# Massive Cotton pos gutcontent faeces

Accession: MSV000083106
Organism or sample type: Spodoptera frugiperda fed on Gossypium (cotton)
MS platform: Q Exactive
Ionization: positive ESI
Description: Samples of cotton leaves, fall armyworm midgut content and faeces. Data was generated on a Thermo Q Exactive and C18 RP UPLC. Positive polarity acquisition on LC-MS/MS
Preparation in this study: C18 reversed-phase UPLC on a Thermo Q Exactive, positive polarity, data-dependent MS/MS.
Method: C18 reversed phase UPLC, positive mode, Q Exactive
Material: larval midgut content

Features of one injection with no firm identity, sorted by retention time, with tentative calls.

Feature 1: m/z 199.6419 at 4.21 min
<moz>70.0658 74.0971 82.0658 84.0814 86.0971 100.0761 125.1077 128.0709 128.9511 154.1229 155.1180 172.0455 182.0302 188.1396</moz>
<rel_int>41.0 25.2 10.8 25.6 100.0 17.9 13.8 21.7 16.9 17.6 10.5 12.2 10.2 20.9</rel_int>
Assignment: Unknown.

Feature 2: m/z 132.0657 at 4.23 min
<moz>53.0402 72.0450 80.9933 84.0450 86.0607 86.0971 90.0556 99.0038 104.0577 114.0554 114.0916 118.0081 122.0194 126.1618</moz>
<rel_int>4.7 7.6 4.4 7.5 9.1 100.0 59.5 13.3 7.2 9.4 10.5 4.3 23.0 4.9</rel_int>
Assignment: Ion formula C5H10NO3+; adduct and structure open. This scan alone may not settle the call. Some main peaks are unassigned, so the spectrum may be mixed.

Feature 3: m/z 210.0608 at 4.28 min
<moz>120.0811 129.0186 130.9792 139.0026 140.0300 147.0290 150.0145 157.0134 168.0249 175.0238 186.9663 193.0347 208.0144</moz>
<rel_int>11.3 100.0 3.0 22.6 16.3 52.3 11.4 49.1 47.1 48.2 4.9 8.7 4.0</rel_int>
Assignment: [M+NH4]+ of C6H8O7, probably Citric acid, O=C(O)CC(O)(CC(=O)O)C(=O)O. Likely class: Carboxylic acids and derivatives. Estimated probability 0.75.
Chance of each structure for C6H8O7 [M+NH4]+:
- 0.75 Citric acid, O=C(O)CC(O)(CC(=O)O)C(=O)O
- 0.25 other
Fragment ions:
- 193.0347 C6H9O7+ (loss of NH3)
- 175.0238 C6H7O6+ (loss of H2O + NH3)
- 157.0134 C6H5O5+ (loss of 2 H2O + NH3)
- 147.0290 C5H7O5+ (loss of CH5NO2)
- 129.0186 C5H5O4+ (loss of CH7NO3)

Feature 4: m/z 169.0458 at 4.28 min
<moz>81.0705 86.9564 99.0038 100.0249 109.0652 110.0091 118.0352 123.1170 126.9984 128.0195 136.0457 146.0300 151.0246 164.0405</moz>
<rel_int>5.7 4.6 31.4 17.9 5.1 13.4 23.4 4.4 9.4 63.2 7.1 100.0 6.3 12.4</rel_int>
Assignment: Likely magnesium adduct ion: MgC5H9N2O3+. This scan alone may not settle the call. Estimated probability 0.91.

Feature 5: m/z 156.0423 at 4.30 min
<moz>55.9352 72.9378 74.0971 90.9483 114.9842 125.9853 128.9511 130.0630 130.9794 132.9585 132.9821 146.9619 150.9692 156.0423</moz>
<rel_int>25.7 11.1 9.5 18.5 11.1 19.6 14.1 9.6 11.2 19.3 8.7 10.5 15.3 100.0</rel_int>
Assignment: Unknown.

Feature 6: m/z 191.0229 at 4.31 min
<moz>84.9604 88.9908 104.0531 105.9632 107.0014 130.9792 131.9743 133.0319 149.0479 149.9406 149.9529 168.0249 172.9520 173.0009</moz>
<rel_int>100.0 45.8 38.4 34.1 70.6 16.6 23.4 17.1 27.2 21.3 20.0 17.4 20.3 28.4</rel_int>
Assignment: Likely calcium adduct ion: CaC6H10NO2Na+. Estimated probability 0.73.

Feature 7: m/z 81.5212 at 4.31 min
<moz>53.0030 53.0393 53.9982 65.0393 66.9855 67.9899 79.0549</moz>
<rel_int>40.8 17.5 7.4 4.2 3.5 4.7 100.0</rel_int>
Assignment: Unknown.

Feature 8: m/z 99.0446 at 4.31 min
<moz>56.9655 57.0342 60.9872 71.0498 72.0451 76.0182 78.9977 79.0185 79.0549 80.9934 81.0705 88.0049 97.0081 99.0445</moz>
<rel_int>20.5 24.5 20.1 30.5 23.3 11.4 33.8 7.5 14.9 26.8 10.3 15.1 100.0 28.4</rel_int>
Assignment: Ion formula C5H7O2+; adduct and structure open. This scan alone may not settle the call.

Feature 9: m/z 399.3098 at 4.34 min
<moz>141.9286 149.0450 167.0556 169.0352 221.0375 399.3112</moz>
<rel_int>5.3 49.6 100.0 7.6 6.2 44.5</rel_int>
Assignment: Reads as siloxane background ion. Estimated probability 0.95.

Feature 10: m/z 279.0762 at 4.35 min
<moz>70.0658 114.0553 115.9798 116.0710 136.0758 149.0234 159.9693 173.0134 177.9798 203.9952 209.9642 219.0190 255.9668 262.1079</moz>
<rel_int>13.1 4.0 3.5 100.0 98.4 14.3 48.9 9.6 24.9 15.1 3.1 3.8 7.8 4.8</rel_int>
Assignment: Tentative composition C16H11N2O3+. This spectrum alone may not be enough to confirm it.

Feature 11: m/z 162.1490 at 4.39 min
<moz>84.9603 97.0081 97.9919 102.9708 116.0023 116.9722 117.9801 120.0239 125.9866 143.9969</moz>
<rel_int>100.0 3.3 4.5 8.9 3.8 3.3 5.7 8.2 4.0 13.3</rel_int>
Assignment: Tentative composition C8H20NO2+. Some main peaks are unassigned, so the spectrum may be mixed.

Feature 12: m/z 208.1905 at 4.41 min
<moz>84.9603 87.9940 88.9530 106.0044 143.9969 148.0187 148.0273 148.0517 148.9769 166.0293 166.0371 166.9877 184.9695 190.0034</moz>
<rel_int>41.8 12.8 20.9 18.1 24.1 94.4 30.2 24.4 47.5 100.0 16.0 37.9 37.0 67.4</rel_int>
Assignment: Reads as inorganic or metal-containing ion. This scan alone may not settle the call. Estimated probability 0.78.

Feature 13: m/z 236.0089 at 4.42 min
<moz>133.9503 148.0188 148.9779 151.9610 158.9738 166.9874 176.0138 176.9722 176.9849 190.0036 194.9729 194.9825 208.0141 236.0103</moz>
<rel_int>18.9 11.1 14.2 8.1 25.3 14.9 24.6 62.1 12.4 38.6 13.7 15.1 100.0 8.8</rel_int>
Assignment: Reads as inorganic or metal-containing ion. Estimated probability 0.80.

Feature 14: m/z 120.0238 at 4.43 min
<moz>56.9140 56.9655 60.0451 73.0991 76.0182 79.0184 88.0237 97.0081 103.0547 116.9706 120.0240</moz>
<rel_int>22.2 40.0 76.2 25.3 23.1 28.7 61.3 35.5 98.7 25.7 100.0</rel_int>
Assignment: By mass alone: 60.0451 C2H6NO+.

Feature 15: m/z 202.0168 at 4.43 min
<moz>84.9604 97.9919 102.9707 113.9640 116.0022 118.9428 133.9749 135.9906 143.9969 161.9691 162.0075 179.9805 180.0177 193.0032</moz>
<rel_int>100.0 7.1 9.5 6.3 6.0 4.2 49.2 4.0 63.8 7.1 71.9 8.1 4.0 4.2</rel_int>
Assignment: Reads as inorganic or metal-containing ion. Estimated probability 0.80.

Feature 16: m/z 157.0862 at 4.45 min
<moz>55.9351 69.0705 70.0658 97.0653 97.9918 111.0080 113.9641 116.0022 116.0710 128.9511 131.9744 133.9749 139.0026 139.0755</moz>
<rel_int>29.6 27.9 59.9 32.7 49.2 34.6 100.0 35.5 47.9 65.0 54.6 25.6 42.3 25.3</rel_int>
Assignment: Losses from the precursor: H2O to 139.0755, C2H4O2 to 97.0653. By mass alone: 116.0710 C5H10NO2+, 97.0653 C6H9O+, 69.0705 C5H9+.

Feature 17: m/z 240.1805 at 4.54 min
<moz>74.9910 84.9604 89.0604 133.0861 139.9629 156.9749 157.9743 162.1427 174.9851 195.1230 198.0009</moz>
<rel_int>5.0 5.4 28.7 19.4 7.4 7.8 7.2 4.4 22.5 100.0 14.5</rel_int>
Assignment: Tentative composition C10H26NO5+. Estimated probability 0.57.
Chance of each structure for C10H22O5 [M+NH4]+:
- 0.42 3,6,9,12-Tetraoxatetradecan-1-ol, CCOCCOCCOCCOCCO
- 0.58 other
Fragment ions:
- 195.1230 C8H19O5+ (loss of C2H7N)
- 89.0604 C4H9O2+ (loss of C6H17NO3)

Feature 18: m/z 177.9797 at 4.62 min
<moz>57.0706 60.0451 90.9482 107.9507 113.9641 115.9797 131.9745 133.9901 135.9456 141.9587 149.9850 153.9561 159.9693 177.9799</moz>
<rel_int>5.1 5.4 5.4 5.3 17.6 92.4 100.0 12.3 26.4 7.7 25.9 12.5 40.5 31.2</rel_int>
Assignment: Reads as inorganic or metal-containing ion. Estimated probability 0.80.

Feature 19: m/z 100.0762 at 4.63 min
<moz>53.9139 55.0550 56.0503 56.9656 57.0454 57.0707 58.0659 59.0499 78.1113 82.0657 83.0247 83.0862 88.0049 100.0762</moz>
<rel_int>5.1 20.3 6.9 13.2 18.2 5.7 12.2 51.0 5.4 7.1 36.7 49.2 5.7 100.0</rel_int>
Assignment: Tentative composition C5H10NO+.

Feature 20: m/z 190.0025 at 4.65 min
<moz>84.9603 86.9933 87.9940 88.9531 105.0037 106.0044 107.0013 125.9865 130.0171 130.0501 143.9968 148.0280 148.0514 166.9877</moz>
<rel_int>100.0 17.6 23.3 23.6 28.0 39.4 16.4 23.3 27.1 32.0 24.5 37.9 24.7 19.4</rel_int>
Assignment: Likely calcium adduct ion: CaC5H7N2O2Na+. Estimated probability 0.51.

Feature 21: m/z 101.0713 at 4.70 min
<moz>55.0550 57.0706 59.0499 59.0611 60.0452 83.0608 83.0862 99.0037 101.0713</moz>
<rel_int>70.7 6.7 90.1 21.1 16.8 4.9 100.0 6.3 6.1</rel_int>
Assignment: Tentative composition C4H9N2O+.

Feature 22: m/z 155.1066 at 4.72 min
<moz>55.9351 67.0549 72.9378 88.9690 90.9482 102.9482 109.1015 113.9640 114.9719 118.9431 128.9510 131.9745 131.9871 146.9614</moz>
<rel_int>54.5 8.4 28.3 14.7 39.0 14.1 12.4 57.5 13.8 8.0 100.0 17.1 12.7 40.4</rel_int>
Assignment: Tentative composition C9H15O2+. Another ion of the same compound would help confirm this. Some main peaks are unassigned, so the spectrum may be mixed.

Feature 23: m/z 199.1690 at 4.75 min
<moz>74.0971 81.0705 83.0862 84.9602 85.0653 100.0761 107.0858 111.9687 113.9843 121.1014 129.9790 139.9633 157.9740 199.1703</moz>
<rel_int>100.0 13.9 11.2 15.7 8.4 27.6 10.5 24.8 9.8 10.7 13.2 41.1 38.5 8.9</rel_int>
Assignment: Likely formula C12H22O2 ([M+H]+, ion C12H23O2+). Some main peaks are unassigned, so the spectrum may be mixed.

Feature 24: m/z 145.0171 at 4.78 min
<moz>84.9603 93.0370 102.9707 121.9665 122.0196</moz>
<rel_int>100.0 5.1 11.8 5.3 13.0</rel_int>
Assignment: Reads as inorganic or metal-containing ion. Estimated probability 0.80.

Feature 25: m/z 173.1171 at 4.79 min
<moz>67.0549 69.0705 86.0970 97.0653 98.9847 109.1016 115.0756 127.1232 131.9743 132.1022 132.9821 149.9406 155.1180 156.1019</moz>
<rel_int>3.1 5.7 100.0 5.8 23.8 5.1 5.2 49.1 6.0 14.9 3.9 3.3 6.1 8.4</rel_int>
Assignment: By mass alone: 132.1022 C6H14NO2+, 127.1232 C7H15N2+, 115.0756 C6H11O2+, 109.1016 C8H13+, 97.0653 C6H9O+, 69.0705 C5H9+.

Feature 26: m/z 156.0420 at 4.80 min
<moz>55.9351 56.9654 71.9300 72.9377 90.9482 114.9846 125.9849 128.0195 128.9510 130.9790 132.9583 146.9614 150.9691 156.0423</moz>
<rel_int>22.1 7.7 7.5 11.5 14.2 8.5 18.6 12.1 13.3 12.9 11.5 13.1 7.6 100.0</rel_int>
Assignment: No annotation.

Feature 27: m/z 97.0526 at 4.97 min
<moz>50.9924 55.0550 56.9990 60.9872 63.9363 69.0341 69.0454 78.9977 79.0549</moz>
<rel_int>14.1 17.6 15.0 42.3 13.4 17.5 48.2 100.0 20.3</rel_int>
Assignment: By mass alone: 69.0454 C3H5N2+, 69.0341 C4H5O+, 55.0550 C4H7+.

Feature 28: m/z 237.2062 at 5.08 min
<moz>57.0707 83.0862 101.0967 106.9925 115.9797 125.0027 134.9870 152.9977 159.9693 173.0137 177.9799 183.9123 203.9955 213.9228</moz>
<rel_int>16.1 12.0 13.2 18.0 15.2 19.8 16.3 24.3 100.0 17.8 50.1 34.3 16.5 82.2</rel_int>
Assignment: No annotation.

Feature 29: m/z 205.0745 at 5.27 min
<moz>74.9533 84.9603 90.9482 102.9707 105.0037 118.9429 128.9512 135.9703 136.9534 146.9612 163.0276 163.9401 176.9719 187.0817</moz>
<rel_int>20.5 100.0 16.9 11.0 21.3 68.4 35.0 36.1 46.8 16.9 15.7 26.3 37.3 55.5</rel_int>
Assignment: Losses from the precursor: C3H6 to 163.0276.
